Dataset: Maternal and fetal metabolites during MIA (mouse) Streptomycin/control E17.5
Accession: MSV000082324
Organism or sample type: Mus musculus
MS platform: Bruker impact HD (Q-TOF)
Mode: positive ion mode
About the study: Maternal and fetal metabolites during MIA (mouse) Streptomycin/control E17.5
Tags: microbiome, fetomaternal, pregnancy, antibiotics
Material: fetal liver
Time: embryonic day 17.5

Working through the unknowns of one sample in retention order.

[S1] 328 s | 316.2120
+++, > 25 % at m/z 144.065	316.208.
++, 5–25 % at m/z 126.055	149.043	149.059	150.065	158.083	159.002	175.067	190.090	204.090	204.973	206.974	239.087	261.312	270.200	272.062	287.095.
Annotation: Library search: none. Ranked ion formulas (unconfirmed): C16H30NO5+ (31% of fragment height). Small ions: 144.065 C6H10NO3+.

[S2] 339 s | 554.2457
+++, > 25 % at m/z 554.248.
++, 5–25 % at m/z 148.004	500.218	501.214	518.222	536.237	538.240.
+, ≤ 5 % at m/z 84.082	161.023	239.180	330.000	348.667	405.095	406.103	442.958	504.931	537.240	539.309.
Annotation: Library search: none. No confident formula. Neutral losses: H2O to 536.237, 2 H2O to 518.222.

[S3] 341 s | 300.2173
+++, > 25 % at m/z 85.029 [C4H5O2+]	128.071 [C6H10NO2+]	188.095	300.216 [precursor].
++, 5–25 % at m/z 80.050 [C5H6N+]	82.943	129.073	142.079	143.093	163.041	175.038	179.003	231.100	254.210 [C15H28NO2+ (loss of CH2O2)]	255.148	257.024	263.126	298.311.
Annotation: Ion formula probably C16H30NO4+.
Ranked candidates for C16H29NO4 [M+H]+: 4-octan-3-yloxy-4-oxo-3-pyrrolidin-1-ylbutanoic acid, CCCCCC(CC)OC(=O)C(CC(=O)O)N1CCCC1 0.08; 4-(2-ethylhexoxy)-4-oxo-2-pyrrolidin-1-ylbutanoic acid, CCCCC(CC)COC(=O)CC(C(=O)O)N1CCCC1 0.06; none of these 0.86

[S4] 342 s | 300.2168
+++, > 25 % at m/z 128.069 [C6H10NO2+]	300.218 [precursor].
++, 5–25 % at m/z 142.087 [C7H12NO2+]	188.093 [C8H14NO4+]	254.214.
+, ≤ 5 % at m/z 124.122	129.072	135.078	151.076 [C9H11O2+]	155.012	184.989	195.044	200.975	219.016	232.042	255.220	264.006	276.120.
Annotation: Ion formula probably C16H30NO4+. A better scan would help confirm this.

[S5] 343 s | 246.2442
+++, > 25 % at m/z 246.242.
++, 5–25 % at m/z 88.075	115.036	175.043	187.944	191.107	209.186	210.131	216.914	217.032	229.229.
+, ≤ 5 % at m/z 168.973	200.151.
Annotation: Ion formula C14H32NO2+; adduct and structure open. A better scan would help confirm this.

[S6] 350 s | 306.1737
+++, > 25 % at m/z 105.001 [C3H5O2S+]	177.022 [C6H9O4S+]	306.176 [precursor].
++, 5–25 % at m/z 111.119	113.132 [C8H17+]	130.030	130.052	142.015 [C2H8NO4S+]	148.044	168.971	176.037 [C6H10NO3S+]	176.993	194.051	216.234	217.128	253.102	260.169 [C13H26NO2S+ (loss of CH2O2)]	265.987.
Annotation: Ion C14H28NO4S+, likely [M+H]+ of C14H27NO4S; structure open. Likely class: Carboxylic acids and derivatives.

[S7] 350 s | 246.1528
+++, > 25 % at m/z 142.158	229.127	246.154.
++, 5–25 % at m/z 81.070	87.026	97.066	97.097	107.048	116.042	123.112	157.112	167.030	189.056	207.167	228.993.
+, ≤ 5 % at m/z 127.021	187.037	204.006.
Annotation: Ion formula probably C12H24NO2S+. A better scan would help confirm this.

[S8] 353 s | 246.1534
+++, > 25 % at m/z 246.154 [precursor].
++, 5–25 % at m/z 142.159 [C9H20N+]	200.149	229.125 [C12H21O2S+ (loss of NH3)].
+, ≤ 5 % at m/z 76.021 [C2H6NS+]	81.070 [C6H9+]	86.989 [C3H3OS+]	87.029	115.059 [C6H11S+]	116.052 [C5H10NS+]	122.025	123.119	157.139	185.028	201.143	211.118	227.216	230.123.
Annotation: Ion formula probably C12H24NO2S+. A better scan would help confirm this.

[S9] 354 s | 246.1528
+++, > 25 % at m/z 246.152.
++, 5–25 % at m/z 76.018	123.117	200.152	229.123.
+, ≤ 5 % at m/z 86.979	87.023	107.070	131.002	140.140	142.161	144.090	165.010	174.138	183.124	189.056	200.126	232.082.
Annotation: Ion formula probably C12H24NO2S+. A better scan would help confirm this.

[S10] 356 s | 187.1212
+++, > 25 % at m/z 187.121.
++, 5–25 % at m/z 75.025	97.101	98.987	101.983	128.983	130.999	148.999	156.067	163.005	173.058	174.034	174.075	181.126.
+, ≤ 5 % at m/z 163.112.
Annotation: Ion formula probably C10H16N2Na+. This ion alone may not settle the call.

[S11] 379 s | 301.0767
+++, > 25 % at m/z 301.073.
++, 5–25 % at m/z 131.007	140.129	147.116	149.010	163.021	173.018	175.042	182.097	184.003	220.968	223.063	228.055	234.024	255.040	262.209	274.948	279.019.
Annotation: Ion formula probably C18H15NaOP+. This ion alone may not settle the call.

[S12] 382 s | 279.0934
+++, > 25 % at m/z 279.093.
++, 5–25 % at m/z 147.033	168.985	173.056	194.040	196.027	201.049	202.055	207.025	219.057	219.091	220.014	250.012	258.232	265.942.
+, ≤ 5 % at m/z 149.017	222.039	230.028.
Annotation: Ion formula C18H16OP+; adduct and structure open. A better scan would help confirm this.

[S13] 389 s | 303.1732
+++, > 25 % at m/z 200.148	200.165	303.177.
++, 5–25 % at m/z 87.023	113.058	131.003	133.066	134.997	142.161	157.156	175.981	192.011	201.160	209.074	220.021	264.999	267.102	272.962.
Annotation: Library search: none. Ranked ion formulas (unconfirmed): C14H27N2O3S+ (46% of fragment height).

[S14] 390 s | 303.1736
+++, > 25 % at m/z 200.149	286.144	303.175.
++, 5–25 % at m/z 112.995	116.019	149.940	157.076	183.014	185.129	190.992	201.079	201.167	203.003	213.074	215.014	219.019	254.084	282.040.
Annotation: Ion formula probably C14H27N2O3S+.

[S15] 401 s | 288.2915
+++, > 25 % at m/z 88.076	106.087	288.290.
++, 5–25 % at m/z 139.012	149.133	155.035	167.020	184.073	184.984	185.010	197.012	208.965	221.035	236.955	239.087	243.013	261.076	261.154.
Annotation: Ion formula probably C17H38NO2+. A better scan would help confirm this.

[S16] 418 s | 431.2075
+++, > 25 % at m/z 133.064 [C9H9O+]	297.136 [C15H21O6+].
++, 5–25 % at m/z 134.065	151.073	175.033	263.015	298.098	298.137	330.918	343.194	368.079	385.016	387.244	388.243	429.072	429.283.
+, ≤ 5 % at m/z 257.958	363.986.
Annotation: Ion formula probably C24H31O7+. A better scan would help confirm this.

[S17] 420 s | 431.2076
+++, > 25 % at m/z 119.087 [C9H11+]	133.065 [C9H9O+]	135.080 [C9H11O+]	297.137	415.206	429.282.
++, 5–25 % at m/z 107.085 [C8H11+]	120.090	134.065	136.086	247.972	268.732	281.137 [C15H21O5+]	338.227	365.147	374.043	416.224	429.220.
Annotation: Ion formula probably C24H31O7+.

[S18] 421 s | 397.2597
+++, > 25 % at m/z 267.123 [C14H19O5+]	285.134 [C14H21O6+]	323.184 [C18H27O5+ (loss of C4H10O)]	341.196 [C18H29O6+ (loss of C4H8)].
++, 5–25 % at m/z 101.057	149.062	163.112 [C11H15O+]	201.091 [C13H13O2+]	205.118	219.179	268.123	286.137.
+, ≤ 5 % at m/z 160.923	161.083	226.169	324.185	342.181	362.909.
Annotation: [M+H]+ of C22H36O6; best candidate, uncertain: CC(C)(C)c1cc(CCC(=O)OCC(CO)(CO)CO)cc(C(C)(C)C)c1O. A better scan would help confirm this.
Ranked candidates for C22H36O6 [M+H]+: CC(C)(C)c1cc(CCC(=O)OCC(CO)(CO)CO)cc(C(C)(C)C)c1O 0.62; none of these 0.38

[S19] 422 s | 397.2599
+++, > 25 % at m/z 149.061	163.111 [C11H15O+]	219.176	267.124 [C14H19O5+]	285.135 [C14H21O6+]	323.187 [C18H27O5+ (loss of C4H10O)]	341.196 [C18H29O6+ (loss of C4H8)].
++, 5–25 % at m/z 101.058 [C5H9O2+]	107.048 [C7H7O+]	147.079 [C10H11O+]	203.145	268.127	286.137.
+, ≤ 5 % at m/z 119.068	159.079	285.056	324.193	342.198.
Annotation: [M+H]+ of C22H36O6; a weak lead is CC(C)(C)c1cc(CCC(=O)OCC(CO)(CO)CO)cc(C(C)(C)C)c1O or something close to it.
Ranked candidates for C22H36O6 [M+H]+: CC(C)(C)c1cc(CCC(=O)OCC(CO)(CO)CO)cc(C(C)(C)C)c1O 0.48; none of these 0.52

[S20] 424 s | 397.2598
+++, > 25 % at m/z 163.112 [C11H15O+]	219.176	267.125	285.135 [C14H21O6+]	323.182	341.198 [C18H29O6+ (loss of C4H8)].
++, 5–25 % at m/z 101.062	147.083	149.060 [C9H9O2+]	203.143 [C14H19O+]	205.123 [C13H17O2+]	220.175	268.129	285.069	286.146	324.195	342.201	379.253.
Annotation: [M+H]+ of C22H36O6; a weak lead is CC(C)(C)c1cc(CCC(=O)OCC(CO)(CO)CO)cc(C(C)(C)C)c1O or something close to it. Likely class: Fatty Acyls.
Ranked candidates for C22H36O6 [M+H]+: CC(C)(C)c1cc(CCC(=O)OCC(CO)(CO)CO)cc(C(C)(C)C)c1O 0.48; none of these 0.52

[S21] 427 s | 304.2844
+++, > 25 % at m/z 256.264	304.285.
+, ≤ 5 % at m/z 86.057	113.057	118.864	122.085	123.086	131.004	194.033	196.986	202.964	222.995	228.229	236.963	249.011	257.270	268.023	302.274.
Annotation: Ion formula probably C17H38NO3+.

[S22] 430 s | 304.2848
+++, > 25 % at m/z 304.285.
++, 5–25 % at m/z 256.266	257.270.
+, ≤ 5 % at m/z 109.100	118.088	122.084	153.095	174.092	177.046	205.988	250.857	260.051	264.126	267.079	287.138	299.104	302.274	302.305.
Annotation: Ion formula probably C17H38NO3+.

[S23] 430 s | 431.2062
+++, > 25 % at m/z 133.065 [C9H9O+]	297.133 [C15H21O6+].
++, 5–25 % at m/z 86.097	107.085 [C8H11+]	134.068	135.079	263.952	275.964	279.126	280.135	298.133	359.129	407.068	411.053	419.235	429.282.
+, ≤ 5 % at m/z 295.000	344.897.
Annotation: Ion formula probably C24H31O7+. A better scan would help confirm this.

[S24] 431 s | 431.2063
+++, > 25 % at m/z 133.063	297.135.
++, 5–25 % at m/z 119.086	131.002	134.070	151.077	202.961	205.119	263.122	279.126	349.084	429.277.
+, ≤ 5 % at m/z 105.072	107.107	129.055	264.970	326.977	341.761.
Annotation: Ion formula probably C24H31O7+. Much of the strong signal is not assigned to this ion.

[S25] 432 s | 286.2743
+++, > 25 % at m/z 268.265 [C17H34NO+ (loss of H2O)]	269.269	286.273 [precursor].
++, 5–25 % at m/z 177.010	216.106	268.187	269.151	282.052.
+, ≤ 5 % at m/z 113.055	154.939	184.956	184.989	200.144	216.953	224.899	232.105	233.025	240.176.
Annotation: Ion C17H36NO2+, likely [M+H]+ of C17H35NO2; structure open.
